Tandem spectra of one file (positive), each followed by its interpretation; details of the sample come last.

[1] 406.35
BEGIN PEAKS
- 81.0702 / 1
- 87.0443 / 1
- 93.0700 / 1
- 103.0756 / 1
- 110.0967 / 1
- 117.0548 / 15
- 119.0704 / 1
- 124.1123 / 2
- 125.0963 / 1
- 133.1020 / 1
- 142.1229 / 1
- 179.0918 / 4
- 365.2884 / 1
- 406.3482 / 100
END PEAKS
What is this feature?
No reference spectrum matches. No confident formula. Fragments with one fitting formula: 142.1229 C8H16NO+, 125.0963 C8H13O+, 124.1123 C8H14N+, 119.0704 C5H11O3+, 117.0548 C5H9O3+, 110.0967 C7H12N+, 103.0756 C5H11O2+, 93.0700 C7H9+, 87.0443 C4H7O2+. tR 710 s.

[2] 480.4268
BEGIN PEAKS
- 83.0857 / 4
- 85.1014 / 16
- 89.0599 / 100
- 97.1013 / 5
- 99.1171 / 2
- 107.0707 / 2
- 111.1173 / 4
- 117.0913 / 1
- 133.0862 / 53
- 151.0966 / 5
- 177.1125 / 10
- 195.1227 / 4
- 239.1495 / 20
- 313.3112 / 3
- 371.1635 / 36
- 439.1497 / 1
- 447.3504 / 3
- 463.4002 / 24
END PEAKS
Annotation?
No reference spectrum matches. No confident formula. Fragments with one fitting formula: 133.0862 C6H13O3+, 89.0599 C4H9O2+, 85.1014 C6H13+. Commonly read as 133.0862 (polyethylene glycol unit), 89.0599 (polyethylene glycol unit), though other structures fit. tR 713 s.

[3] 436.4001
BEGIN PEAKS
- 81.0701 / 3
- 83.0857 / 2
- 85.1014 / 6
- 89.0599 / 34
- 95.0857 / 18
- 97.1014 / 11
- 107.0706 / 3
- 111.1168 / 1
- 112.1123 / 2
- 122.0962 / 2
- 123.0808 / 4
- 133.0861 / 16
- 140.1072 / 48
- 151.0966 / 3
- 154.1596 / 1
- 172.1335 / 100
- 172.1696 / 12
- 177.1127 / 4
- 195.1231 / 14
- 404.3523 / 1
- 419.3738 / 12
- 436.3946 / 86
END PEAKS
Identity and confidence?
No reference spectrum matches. No confident formula. Fragments with one fitting formula: 172.1696 C10H22NO+, 172.1335 C9H18NO2+, 140.1072 C8H14NO+, 133.0861 C6H13O3+, 97.1014 C7H13+, 95.0857 C7H11+, 89.0599 C4H9O2+, 85.1014 C6H13+. Commonly read as 133.0861 (polyethylene glycol unit), 89.0599 (polyethylene glycol unit), though other structures fit. tR 713 s.

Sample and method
Source given for the study: environmental samples
Acquired on: Q Exactive
Material: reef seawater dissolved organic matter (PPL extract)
Setting: coral reef, Moorea
Extract: solid-phase extraction (PPL)
Title: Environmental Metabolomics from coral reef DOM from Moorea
